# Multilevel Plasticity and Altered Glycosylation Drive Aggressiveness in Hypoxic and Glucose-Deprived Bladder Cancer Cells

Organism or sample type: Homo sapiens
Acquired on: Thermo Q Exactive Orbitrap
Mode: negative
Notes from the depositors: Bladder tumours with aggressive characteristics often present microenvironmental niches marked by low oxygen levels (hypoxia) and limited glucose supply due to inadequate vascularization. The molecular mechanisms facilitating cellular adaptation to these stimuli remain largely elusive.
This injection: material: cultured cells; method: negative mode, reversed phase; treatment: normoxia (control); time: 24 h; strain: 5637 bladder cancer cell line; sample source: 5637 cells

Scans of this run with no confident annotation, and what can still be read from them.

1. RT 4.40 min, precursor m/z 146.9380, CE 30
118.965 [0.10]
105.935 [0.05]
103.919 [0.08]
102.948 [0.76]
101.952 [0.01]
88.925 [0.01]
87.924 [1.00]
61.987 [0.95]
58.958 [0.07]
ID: Likely inorganic or metal-containing ion. Estimated probability 0.80.

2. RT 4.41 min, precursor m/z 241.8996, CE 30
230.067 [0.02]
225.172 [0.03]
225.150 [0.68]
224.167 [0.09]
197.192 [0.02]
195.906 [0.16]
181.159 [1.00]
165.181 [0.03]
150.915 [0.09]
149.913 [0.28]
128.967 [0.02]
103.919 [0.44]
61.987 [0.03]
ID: Likely inorganic or metal-containing ion. A better scan would help confirm this. Estimated probability 0.78. The spectrum may be mixed.

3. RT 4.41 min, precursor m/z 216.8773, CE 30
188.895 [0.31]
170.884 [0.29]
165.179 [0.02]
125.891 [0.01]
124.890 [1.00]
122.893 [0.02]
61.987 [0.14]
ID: Likely inorganic or metal-containing ion. Estimated probability 0.80.

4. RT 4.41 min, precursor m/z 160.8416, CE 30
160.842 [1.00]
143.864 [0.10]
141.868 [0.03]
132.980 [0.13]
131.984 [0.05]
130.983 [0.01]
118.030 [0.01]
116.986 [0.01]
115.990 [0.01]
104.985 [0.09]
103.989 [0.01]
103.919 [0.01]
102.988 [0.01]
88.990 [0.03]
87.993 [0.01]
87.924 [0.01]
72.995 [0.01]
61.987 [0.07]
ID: Likely inorganic or metal-containing ion. Estimated probability 0.80.

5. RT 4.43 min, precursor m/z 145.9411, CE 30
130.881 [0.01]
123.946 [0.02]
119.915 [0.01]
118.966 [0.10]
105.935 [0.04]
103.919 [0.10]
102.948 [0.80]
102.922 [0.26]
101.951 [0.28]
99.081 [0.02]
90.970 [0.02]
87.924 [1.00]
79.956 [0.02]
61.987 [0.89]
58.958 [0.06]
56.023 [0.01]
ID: Likely inorganic or metal-containing ion. Estimated probability 0.80.

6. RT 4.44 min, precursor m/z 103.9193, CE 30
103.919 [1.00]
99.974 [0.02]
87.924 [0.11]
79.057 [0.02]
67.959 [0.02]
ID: Likely inorganic or metal-containing ion. Estimated probability 0.65.

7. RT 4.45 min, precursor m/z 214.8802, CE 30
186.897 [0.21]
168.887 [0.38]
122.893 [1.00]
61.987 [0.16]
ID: Likely inorganic or metal-containing ion. Estimated probability 0.80.

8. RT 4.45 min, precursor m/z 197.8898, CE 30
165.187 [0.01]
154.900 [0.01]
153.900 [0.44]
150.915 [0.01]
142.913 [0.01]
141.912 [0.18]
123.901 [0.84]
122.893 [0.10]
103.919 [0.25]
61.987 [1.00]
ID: Likely inorganic or metal-containing ion. Estimated probability 0.80.

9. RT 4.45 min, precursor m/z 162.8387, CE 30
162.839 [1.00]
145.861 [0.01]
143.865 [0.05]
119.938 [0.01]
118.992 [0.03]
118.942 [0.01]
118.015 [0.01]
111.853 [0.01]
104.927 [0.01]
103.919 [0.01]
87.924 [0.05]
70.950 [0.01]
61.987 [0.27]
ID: Likely inorganic or metal-containing ion. Estimated probability 0.80.

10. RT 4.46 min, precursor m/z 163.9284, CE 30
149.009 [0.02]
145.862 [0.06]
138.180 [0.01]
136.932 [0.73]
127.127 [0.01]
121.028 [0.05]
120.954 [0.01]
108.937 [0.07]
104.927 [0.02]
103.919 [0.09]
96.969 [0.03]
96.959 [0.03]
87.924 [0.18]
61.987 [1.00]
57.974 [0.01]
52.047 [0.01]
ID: Likely inorganic or metal-containing ion. Estimated probability 0.80.

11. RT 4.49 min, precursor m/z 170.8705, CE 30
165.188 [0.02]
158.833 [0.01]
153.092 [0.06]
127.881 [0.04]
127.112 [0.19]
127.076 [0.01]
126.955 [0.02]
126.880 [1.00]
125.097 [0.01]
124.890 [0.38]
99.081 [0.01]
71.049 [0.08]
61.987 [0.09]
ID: Likely inorganic or metal-containing ion. Estimated probability 0.80. The spectrum may be mixed.

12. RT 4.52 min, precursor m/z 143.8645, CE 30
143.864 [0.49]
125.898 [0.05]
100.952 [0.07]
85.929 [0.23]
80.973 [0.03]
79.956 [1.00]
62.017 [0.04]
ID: Likely inorganic or metal-containing ion. Estimated probability 0.80. The spectrum may be mixed.

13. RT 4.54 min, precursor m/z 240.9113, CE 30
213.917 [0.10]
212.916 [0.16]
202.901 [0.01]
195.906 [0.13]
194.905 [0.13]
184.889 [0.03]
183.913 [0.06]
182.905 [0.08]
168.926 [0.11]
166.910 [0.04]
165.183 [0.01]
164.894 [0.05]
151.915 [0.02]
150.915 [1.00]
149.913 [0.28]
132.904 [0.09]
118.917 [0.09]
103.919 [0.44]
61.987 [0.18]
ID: Likely inorganic or metal-containing ion. Estimated probability 0.80.

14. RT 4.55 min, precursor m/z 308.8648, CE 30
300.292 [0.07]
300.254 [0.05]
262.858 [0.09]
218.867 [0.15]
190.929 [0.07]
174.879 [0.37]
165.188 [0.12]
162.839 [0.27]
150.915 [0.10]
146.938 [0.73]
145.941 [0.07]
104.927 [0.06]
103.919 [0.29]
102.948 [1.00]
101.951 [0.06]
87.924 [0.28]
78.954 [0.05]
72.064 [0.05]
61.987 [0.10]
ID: Likely inorganic or metal-containing ion. Estimated probability 0.80.

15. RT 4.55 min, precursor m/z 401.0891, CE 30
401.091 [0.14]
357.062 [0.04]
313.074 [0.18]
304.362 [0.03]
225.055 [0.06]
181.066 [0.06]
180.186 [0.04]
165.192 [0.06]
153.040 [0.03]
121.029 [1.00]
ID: Candidate ion formulas, none certain: C21H13N4O5- 0.29.

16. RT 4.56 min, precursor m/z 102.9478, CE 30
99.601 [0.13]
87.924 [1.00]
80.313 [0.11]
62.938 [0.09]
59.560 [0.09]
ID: Likely inorganic or metal-containing ion. Estimated probability 0.80.
